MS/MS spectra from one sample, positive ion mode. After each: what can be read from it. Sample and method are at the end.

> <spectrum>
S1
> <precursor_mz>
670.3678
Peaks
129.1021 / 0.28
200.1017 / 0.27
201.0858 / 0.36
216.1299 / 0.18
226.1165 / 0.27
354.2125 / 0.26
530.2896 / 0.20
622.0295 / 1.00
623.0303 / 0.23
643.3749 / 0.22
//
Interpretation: Unassigned. Observed at 230 s.

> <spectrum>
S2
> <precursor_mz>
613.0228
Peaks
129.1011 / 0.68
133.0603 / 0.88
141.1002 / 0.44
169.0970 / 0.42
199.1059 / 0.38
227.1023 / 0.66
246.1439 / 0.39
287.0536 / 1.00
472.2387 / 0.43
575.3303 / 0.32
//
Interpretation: Unassigned. Observed at 236 s.

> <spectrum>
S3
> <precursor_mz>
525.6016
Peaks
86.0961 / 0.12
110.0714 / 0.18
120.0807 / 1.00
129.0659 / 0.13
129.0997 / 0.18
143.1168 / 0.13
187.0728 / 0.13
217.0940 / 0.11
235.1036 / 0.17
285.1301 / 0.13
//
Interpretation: Low-mass fragments fit 86.0961 C5H12N+. Observed at 236 s.

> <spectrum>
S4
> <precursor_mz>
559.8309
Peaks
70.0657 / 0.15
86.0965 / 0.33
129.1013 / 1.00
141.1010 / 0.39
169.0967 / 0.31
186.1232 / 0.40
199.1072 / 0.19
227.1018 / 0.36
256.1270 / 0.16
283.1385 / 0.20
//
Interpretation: Low-mass fragments fit 86.0965 C5H12N+, 70.0657 C4H8N+. Observed at 241 s.

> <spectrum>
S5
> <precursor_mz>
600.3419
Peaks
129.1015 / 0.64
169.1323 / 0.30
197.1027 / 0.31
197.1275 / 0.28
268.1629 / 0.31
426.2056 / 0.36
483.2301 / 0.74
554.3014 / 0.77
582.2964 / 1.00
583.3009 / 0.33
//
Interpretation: Mass differences fit C2H6O to 554.3014. Observed at 242 s.

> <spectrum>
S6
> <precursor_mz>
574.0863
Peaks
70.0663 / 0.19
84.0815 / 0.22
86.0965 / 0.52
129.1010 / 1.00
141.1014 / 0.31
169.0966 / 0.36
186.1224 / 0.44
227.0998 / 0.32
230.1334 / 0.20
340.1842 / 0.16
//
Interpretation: Low-mass fragments fit 86.0965 C5H12N+, 84.0815 C5H10N+, 70.0663 C4H8N+. Observed at 243 s.

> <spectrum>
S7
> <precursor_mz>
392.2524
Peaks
86.0963 / 0.14 [C5H12N+]
87.1001 / 0.02
103.0548 / 0.01
120.0801 / 1.00 [C8H10N+]
121.0829 / 0.08
132.1016 / 0.01
233.1635 / 0.22 [C14H21N2O+ (loss of C7H13NO3)]
234.1653 / 0.04
245.1854 / 0.07 [C12H25N2O3+ (loss of C9H9NO)]
261.1575 / 0.02
//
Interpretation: [M+H]+ of C21H33N3O4; a weak lead is Phe-Leu-Ile, CCC(C)C(NC(=O)C(CC(C)C)NC(=O)C(N)Cc1ccccc1)C(=O)O or something close to it. Likely class: Polypeptides. Observed at 258 s.

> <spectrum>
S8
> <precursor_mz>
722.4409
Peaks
185.0906 / 0.53 [C8H13N2O3+]
197.1280 / 0.92 [C10H17N2O2+]
298.1727 / 0.52
310.2093 / 1.00
395.2308 / 0.41
425.2748 / 0.66
494.2936 / 0.86
579.3817 / 0.39
607.3787 / 0.80
722.4398 / 0.73 [C35H60N7O9+ precursor]
//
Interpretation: Likely formula C35H59N7O9 ([M+H]+, ion C35H60N7O9+). Likely class: Polypeptides. Observed at 258 s.

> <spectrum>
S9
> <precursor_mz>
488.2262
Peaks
130.0643 / 0.19 [C9H8N+]
132.0785 / 0.10
159.0902 / 0.77 [C10H11N2+]
170.0589 / 0.64 [C11H8NO+]
188.0686 / 0.23
205.0971 / 0.21 [C11H13N2O2+]
256.1445 / 0.14 [C15H18N3O+]
294.1172 / 0.11 [C12H16N5O4+ (loss of C15H14)]
302.1476 / 1.00 [C16H20N3O3+ (loss of C11H10N2O)]
303.1505 / 0.23
//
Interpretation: Likely NC(Cc1c[nH]c2ccccc12)C(=O)N1CCCC1C(=O)NC(Cc1c[nH]c2ccccc12)C(=O)O or a close isomer (C27H29N5O4, [M+H]+). Observed at 264 s.
Possible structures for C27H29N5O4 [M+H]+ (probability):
- NC(Cc1c[nH]c2ccccc12)C(=O)N1CCCC1C(=O)NC(Cc1c[nH]c2ccccc12)C(=O)O (0.74)
- not listed (0.26)

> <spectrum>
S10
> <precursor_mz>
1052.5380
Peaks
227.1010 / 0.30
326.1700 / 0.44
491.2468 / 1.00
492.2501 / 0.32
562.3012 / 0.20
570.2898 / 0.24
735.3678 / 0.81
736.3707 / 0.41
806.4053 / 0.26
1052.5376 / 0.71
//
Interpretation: [M+H]+ of C55H73N9O12; a weak lead is CC(NC(=O)C(NC(=O)C(N)Cc1ccccc1)C(C)C)C(=O)N1CCCC1C(=O)NC(Cc1ccccc1)C(=O)N1CCCC1C(=O)NC(CCC(=O)O)C(=O)NC(C(=O)NC(Cc1ccccc1)C(=O)O)C(C)C or something close to it. Likely class: Carboxylic acids and derivatives. Observed at 297 s.
Possible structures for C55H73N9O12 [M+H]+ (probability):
- CC(NC(=O)C(NC(=O)C(N)Cc1ccccc1)C(C)C)C(=O)N1CCCC1C(=O)NC(Cc1ccccc1)C(=O)N1CCCC1C(=O)NC(CCC(=O)O)C(=O)NC(C(=O)NC(Cc1ccccc1)C(=O)O)C(C)C (0.67)
- not listed (0.33)

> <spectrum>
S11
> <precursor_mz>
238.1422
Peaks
109.0645 / 0.12 [C7H9O+ (loss of C6H11NO2)]
119.0849 / 0.06 [C9H11+ (loss of C4H9NO3)]
136.1111 / 0.30 [C9H14N+ (loss of C4H6O3)]
137.0956 / 0.05 [C9H13O+ (loss of C4H7NO2)]
148.0747 / 0.21 [C9H10NO+ (loss of C4H10O2)]
149.0803 / 0.04
150.1269 / 0.05 [C10H16N+ (loss of C3H4O3)]
178.1212 / 1.00 [C11H16NO+ (loss of C2H4O2)]
179.1245 / 0.11
238.1420 / 0.10 [C13H20NO3+ precursor]
//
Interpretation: Likely formula C13H19NO3 ([M+H]+, ion C13H20NO3+). Observed at 329 s.

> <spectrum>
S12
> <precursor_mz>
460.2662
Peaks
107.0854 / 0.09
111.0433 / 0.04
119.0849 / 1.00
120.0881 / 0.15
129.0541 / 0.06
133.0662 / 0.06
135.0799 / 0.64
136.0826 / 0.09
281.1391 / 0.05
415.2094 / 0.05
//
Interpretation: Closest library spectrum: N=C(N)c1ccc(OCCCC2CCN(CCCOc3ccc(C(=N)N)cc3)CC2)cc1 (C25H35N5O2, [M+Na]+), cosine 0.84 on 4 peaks; too weak to name it. Observed at 377 s.

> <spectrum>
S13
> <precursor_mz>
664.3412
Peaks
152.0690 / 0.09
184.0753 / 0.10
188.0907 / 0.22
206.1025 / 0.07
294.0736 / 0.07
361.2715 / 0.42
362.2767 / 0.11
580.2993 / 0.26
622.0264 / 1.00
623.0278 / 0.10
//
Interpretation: Likely formula C31H54NO12P ([M+H]+, ion C31H55NO12P+). Observed at 399 s.

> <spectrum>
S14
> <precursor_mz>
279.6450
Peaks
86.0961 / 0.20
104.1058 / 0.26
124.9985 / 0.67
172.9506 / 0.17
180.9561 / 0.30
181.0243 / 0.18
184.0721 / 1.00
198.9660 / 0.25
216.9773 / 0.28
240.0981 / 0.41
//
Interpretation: No annotation. Observed at 403 s.

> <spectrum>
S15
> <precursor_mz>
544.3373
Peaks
86.0960 / 0.04
104.1064 / 0.24 [C5H14NO+]
124.9988 / 0.05 [C2H6O4P+]
184.0720 / 1.00 [C5H15NO4P+]
185.0758 / 0.07
258.1083 / 0.03
483.2455 / 0.12
484.2468 / 0.03
526.3265 / 0.05 [C28H49NO6P+ (loss of H2O)]
544.3369 / 0.23 [C28H51NO7P+ precursor]
//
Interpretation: Probably LPC 20:4, C28H50NO7P, as [M+H]+. Observed at 410 s.

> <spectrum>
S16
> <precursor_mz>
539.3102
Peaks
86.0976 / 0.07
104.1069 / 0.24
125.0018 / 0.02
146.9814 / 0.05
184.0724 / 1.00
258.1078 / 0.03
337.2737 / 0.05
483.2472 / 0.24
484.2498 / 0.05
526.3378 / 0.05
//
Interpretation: Mass differences fit C4H8 to 483.2472. Low-mass fragments fit 104.1069 C5H14NO+, 86.0976 C5H12N+. Observed at 410 s.

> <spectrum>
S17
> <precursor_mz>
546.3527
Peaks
86.0975 / 0.04 [C5H12N+]
104.1075 / 0.14 [C5H14NO+]
124.9997 / 0.03
146.9791 / 0.11
184.0722 / 1.00 [C5H15NO4P+]
185.0766 / 0.05
339.2880 / 0.10 [C21H39O3+]
485.2595 / 0.08
544.3360 / 0.04
546.3553 / 0.16 [C28H53NO7P+ precursor]
//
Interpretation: Probably LPC 20:3, C28H52NO7P, as [M+H]+. Observed at 423 s.

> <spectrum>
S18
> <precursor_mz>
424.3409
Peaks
81.0701 / 0.05 [C6H9+]
85.0287 / 0.56 [C4H5O2+]
86.0307 / 0.06
121.1034 / 0.05
123.1153 / 0.06 [C9H15+]
144.0990 / 0.21
149.0125 / 0.08
184.0752 / 0.12
335.1872 / 0.08
424.3397 / 1.00 [C25H46NO4+ precursor]
//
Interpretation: Ion formula C25H46NO4+; adduct and structure open. Likely class: Fatty Acyls. Observed at 429 s.

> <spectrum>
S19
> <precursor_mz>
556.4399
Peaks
89.0594 / 0.59 [C4H9O2+]
133.0559 / 0.07
133.0852 / 1.00 [C6H13O3+]
134.0897 / 0.08
177.1104 / 0.46 [C8H17O4+]
221.1367 / 0.09 [C10H21O5+]
283.1744 / 0.09 [C12H27O7+]
327.2010 / 0.08 [C14H31O8+]
371.2268 / 0.66 [C16H35O9+ (loss of C12H27N)]
372.2263 / 0.07
//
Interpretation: Likely Octaethylene glycol monododecyl ether, CCCCCCCCCCCCOCCOCCOCCOCCOCCOCCOCCOCCO or a close isomer (C28H58O9, [M+NH4]+). Likely class: Organooxygen compounds. Observed at 464 s.
Possible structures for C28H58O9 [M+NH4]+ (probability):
- Octaethylene glycol monododecyl ether, CCCCCCCCCCCCOCCOCCOCCOCCOCCOCCOCCOCCO (0.74)
- not listed (0.26)

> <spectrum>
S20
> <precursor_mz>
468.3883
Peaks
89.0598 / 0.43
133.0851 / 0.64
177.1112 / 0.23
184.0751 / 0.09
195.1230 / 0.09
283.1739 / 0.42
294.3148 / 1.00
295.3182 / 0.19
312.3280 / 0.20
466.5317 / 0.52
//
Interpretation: Ion formula probably C24H54NO7+. Observed at 466 s.

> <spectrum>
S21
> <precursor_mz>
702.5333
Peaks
89.0600 / 0.31 [C4H9O2+]
131.0705 / 0.08 [C6H11O3+]
133.0848 / 1.00 [C6H13O3+]
177.1120 / 0.46 [C8H17O4+]
184.0717 / 0.26
221.1348 / 0.06
503.3044 / 0.57 [C22H47O12+ (loss of C13H29N)]
504.3063 / 0.14
505.3017 / 0.05
702.5333 / 0.36 [C35H76NO12+ precursor]
//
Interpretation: Ion formula probably C35H76NO12+. Observed at 483 s.
Possible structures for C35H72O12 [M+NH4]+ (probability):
- CCCCCCCCCCCCCOCCOCCOCCOCCOCCOCCOCCOCCOCCOCCOCCO (0.26)
- CCCCCCCCCCCC(C)OCCOCCOCCOCCOCCOCCOCCOCCOCCOCCOCCO (in silico) (0.04)
- not listed (0.70)

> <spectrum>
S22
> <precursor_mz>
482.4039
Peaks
89.0594 / 0.53
133.0856 / 1.00
134.0914 / 0.09
177.1109 / 0.36
184.0709 / 0.09
195.1229 / 0.10 [C8H19O5+]
239.1477 / 0.16 [C10H23O6+]
283.1741 / 0.70 [C12H27O7+ (loss of C13H29N)]
284.1766 / 0.12
480.5470 / 0.15
//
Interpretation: Likely formula C25H52O7 ([M+NH4]+, ion C25H56NO7+). Observed at 488 s.
Possible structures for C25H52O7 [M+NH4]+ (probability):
- CCCCCCCCCCCCCOCCOCCOCCOCCOCCOCCO (0.24)
- CCCCCCCCCCCC(C)OCCOCCOCCOCCOCCOCCO (in silico) (0.08)
- not listed (0.68)

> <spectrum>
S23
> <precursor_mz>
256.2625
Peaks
83.0863 / 0.02 [C6H11+ (loss of C10H23NO)]
88.0767 / 0.12 [C4H10NO+ (loss of C12H24)]
97.0633 / 0.02 [C6H9O+ (loss of C10H25N)]
102.0911 / 0.11 [C5H12NO+ (loss of C11H22)]
116.1076 / 0.04 [C6H14NO+ (loss of C10H20)]
130.1212 / 0.02 [C7H16NO+ (loss of C9H18)]
130.9980 / 0.02
149.0126 / 0.02
172.1663 / 0.02
256.2623 / 1.00 [C16H34NO+ precursor]
//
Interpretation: Likely Palmitamide, CCCCCCCCCCCCCCCC(N)=O or a close isomer (C16H33NO, [M+H]+). Likely class: Fatty Acyls. Observed at 499 s.
Possible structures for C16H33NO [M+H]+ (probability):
- Palmitamide, CCCCCCCCCCCCCCCC(N)=O (0.75)
- not listed (0.25)

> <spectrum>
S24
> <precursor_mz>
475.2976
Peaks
251.0453 / 1.00 [C12H12O4P+]
252.0427 / 0.09
307.1080 / 0.80 [C16H20O4P+ (loss of C12H24)]
308.1136 / 0.23
363.1063 / 0.06
363.1683 / 0.85 [C20H28O4P+ (loss of C8H16)]
364.1758 / 0.25
420.2317 / 0.06
//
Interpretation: Likely formula C28H43O4P ([M+H]+, ion C28H44O4P+). Likely class: Organic phosphoric acids and derivatives. Observed at 500 s.
Possible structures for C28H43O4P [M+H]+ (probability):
- bis(2,4-ditert-butylphenyl) hydrogen phosphate, CC(C)(C)c1ccc(OP(=O)(O)Oc2ccc(C(C)(C)C)cc2C(C)(C)C)c(C(C)(C)C)c1 (0.30)
- bis(2,6-ditert-butylphenyl) hydrogen phosphate, CC(C)(C)c1cccc(C(C)(C)C)c1OP(=O)(O)Oc1c(C(C)(C)C)cccc1C(C)(C)C (0.07)
- CC(C)(C)CC(C)(C)c1ccc(OP(=O)(O)Oc2ccc(C(C)(C)CC(C)(C)C)cc2)cc1 (0.04)
- bis(3,5-ditert-butylphenyl) hydrogen phosphate, CC(C)(C)c1cc(OP(=O)(O)Oc2cc(C(C)(C)C)cc(C(C)(C)C)c2)cc(C(C)(C)C)c1 (0.03)
- not listed (0.56)

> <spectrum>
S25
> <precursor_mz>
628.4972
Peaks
89.0584 / 0.29 [C4H9O2+]
133.0855 / 1.00 [C6H13O3+]
134.0878 / 0.11
177.1111 / 0.38 [C8H17O4+]
221.1366 / 0.11 [C10H21O5+]
327.2038 / 0.06
415.2540 / 0.47 [C18H39O10+]
416.2521 / 0.18 [C17H38NO10+]
625.0334 / 0.08
628.4965 / 0.07 [C32H70NO10+ precursor]
//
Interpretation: Likely formula C32H66O10 ([M+NH4]+, ion C32H70NO10+). Likely class: Organooxygen compounds. Observed at 507 s.
Possible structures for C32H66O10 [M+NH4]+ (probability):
- CCCCCCCCCCCCCCOCCOCCOCCOCCOCCOCCOCCOCCOCCO (0.29)
- CCCCCCCCCCCCC(C)OCCOCCOCCOCCOCCOCCOCCOCCOCCO (in silico) (0.04)
- not listed (0.67)

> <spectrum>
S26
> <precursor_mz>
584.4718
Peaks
89.0597 / 0.36 [C4H9O2+]
133.0851 / 1.00 [C6H13O3+]
134.0863 / 0.09
177.1118 / 0.49 [C8H17O4+]
184.0711 / 0.07
221.1357 / 0.10 [C10H21O5+]
327.2006 / 0.11 [C14H31O8+]
371.2264 / 0.61 [C16H35O9+]
372.2253 / 0.16 [C15H34NO9+]
584.4729 / 0.07 [C30H66NO9+ precursor]
//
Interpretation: [M+NH4]+ of C30H62O9; a weak lead is CCCCCCCCCCCCCCOCCOCCOCCOCCOCCOCCOCCOCCO or something close to it. Observed at 508 s.
Possible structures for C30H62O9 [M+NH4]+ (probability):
- CCCCCCCCCCCCCCOCCOCCOCCOCCOCCOCCOCCOCCO (0.58)
- not listed (0.42)

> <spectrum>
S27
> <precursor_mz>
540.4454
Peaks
89.0596 / 0.62
133.0851 / 1.00
134.0908 / 0.11
177.1121 / 0.37
184.0712 / 0.07
239.1472 / 0.08 [C10H23O6+]
283.1729 / 0.08 [C12H27O7+]
327.2006 / 0.74 [C14H31O8+]
328.2078 / 0.10
337.2034 / 0.06
//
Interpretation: [M+NH4]+ of C28H58O8; a weak lead is CCCCCCCCCCCCCCOCCOCCOCCOCCOCCOCCOCCO or something close to it. Likely class: Organooxygen compounds. Observed at 510 s.
Possible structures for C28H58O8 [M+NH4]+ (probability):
- CCCCCCCCCCCCCCOCCOCCOCCOCCOCCOCCOCCO (0.59)
- not listed (0.41)

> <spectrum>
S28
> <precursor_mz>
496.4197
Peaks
89.0601 / 0.56
133.0853 / 0.97
177.1115 / 0.26
283.1744 / 1.00 [C12H27O7+]
284.1757 / 0.12
494.5683 / 0.80
//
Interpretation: Likely formula C26H54O7 ([M+NH4]+, ion C26H58NO7+). This scan alone may not settle the call. Observed at 511 s.
Possible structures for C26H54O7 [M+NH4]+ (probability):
- 3,6,9,12,15,18-Hexaoxadotriacontan-1-ol, CCCCCCCCCCCCCCOCCOCCOCCOCCOCCOCCO (0.35)
- not listed (0.65)

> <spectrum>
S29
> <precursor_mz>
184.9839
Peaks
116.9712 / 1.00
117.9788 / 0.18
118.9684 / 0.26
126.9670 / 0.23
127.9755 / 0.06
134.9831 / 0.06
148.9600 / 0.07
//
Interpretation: Reads as inorganic or metal-containing ion. Observed at 691 s.

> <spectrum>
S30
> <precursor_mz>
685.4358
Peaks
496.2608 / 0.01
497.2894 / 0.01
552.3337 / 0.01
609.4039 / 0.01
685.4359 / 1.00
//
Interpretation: Ion formula probably C42H63NaO4P+. This ion alone may not settle the call. Observed at 709 s.

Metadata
Source given for the study: food metagenome
Mass spectrometer: maXis
Preparation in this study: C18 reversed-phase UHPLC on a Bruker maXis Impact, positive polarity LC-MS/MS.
Study design: A test dataset of diverse food samples (plant, meat, dairy, fish, processed foods) analysed by untargeted LC-MS/MS for a food ontology and metabolomics workshop. Each run is a different food item; no experimental intervention is designed.
Material: steak crostini steak
Setting: food
Method: maXis Impact C18 RP-UHPLC positive mode
Dataset: GFOP CMI workshop test data
Keywords: CMI workshop
MassIVE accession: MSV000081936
